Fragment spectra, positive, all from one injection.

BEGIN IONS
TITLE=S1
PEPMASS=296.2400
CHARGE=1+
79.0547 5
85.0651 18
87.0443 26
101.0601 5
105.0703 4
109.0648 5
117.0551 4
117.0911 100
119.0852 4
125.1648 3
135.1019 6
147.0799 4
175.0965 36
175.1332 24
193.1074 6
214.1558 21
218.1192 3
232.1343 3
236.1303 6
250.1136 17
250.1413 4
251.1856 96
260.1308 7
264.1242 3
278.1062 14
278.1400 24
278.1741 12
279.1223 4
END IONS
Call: By mass alone: 87.0443 C4H7O2+, 85.0651 C5H9O+, 79.0547 C6H7+. RT = 268 s

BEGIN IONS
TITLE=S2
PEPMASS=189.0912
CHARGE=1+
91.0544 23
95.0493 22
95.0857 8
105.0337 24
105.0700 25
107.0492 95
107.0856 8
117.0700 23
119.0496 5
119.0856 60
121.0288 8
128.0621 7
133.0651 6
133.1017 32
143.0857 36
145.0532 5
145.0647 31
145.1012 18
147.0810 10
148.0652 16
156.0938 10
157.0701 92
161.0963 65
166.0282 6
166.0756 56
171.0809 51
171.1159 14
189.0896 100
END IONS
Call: Neutral losses: H2O to 171.0809, CO to 161.0963, CO2 to 145.1012, CH2O2 to 143.0857. By mass alone: 145.1012 C11H13+, 143.0857 C11H11+, 133.1017 C10H13+, 119.0856 C9H11+, 117.0700 C9H9+, 107.0856 C8H11+, 107.0492 C7H7O+, 105.0700 C8H9+, 95.0857 C7H11+, 95.0493 C6H7O+, 91.0544 C7H7+. RT = 412 s

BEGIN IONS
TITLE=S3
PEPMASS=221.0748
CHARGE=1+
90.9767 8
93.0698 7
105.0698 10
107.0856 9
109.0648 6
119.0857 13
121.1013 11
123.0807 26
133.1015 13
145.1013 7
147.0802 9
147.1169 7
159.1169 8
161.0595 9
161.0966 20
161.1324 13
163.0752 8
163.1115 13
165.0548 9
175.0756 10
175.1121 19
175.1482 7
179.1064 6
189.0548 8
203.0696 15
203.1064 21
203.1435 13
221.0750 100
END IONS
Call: By mass alone: 145.1013 C11H13+, 133.1015 C10H13+, 121.1013 C9H13+, 119.0857 C9H11+, 109.0648 C7H9O+, 107.0856 C8H11+, 105.0698 C8H9+, 93.0698 C7H9+. RT = 408 s

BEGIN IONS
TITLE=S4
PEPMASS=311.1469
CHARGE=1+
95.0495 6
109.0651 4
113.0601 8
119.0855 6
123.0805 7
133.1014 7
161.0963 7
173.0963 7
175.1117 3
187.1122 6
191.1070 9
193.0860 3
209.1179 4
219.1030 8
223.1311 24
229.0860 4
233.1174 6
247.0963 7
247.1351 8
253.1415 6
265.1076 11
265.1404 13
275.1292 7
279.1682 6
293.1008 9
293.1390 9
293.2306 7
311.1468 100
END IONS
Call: Best ion formula, uncertain: C14H24NaO6+. RT = 258 s.
Annotated peaks: 95.0495: C6H7O+; 109.0651: C7H9O+; 113.0601: C6H9O2+; 119.0855: C9H11+; 123.0805: C8H11O+; 133.1014: C10H13+; 161.0963: C11H13O+; 173.0963: C12H13O+; 175.1117: C12H15O+; 187.1122: C13H15O+; 191.1070: C12H15O2+; 193.0860: C11H13O3+; 209.1179: C12H17O3+; 223.1311: C11H20NaO3+ (C3H4O3 lost); 233.1174: C14H17O3+ (H7NaO3 lost); 253.1415: C12H22NaO4+ (C2H2O2 lost); 265.1404: C13H22NaO4+ (CH2O2 lost); 311.1468: precursor

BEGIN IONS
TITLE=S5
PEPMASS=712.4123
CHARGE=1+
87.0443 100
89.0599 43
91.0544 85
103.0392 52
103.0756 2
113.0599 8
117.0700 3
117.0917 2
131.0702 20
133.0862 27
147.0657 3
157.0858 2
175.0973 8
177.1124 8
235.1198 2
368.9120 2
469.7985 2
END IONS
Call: Formula candidates: C33H62NO15+, score 0.79. If right, neutral C33H58O15, [M+NH4]+. Assuming C33H62NO15+: fragment formulas: 177.1124 C8H17O4+, 175.0973 C8H15O4+, 133.0862 C6H13O3+, 131.0702 C6H11O3+, 113.0599 C6H9O2+, 103.0392 C4H7O3+, 91.0544 C7H7+, 89.0599 C4H9O2+, 87.0443 C4H7O2+. RT = 441 s

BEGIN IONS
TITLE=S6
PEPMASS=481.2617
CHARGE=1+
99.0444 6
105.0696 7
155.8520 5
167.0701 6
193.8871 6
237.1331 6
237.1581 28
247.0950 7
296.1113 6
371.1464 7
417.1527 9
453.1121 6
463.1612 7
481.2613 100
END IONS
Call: Best ion formula, uncertain: C20H42NaO11+. Another ion of the same compound would help confirm this. RT = 285 s

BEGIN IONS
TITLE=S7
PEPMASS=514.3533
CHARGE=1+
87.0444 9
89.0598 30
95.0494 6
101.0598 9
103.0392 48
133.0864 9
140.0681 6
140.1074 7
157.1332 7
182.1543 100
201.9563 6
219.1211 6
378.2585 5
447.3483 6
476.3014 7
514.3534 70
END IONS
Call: By mass alone: 140.1074 C8H14NO+, 133.0864 C6H13O3+, 103.0392 C4H7O3+, 101.0598 C5H9O2+, 95.0494 C6H7O+, 89.0598 C4H9O2+, 87.0444 C4H7O2+. RT = 377 s

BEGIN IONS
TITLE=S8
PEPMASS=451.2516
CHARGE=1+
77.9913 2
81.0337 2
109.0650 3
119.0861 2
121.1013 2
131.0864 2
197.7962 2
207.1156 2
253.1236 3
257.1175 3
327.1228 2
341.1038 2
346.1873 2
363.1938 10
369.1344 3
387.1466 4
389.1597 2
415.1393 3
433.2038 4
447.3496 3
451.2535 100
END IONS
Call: Ion formula C19H40NaO10+; adduct and structure open. Another ion of the same compound would help confirm this. RT = 252 s

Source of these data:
Species: Pseudo-nitzschia subpacifica
MS platform: Q-Exactive
This injection: material: culture dissolved organic matter; extract: filtered (DOM)
Data set: Pseudonitzschia Metabolomes
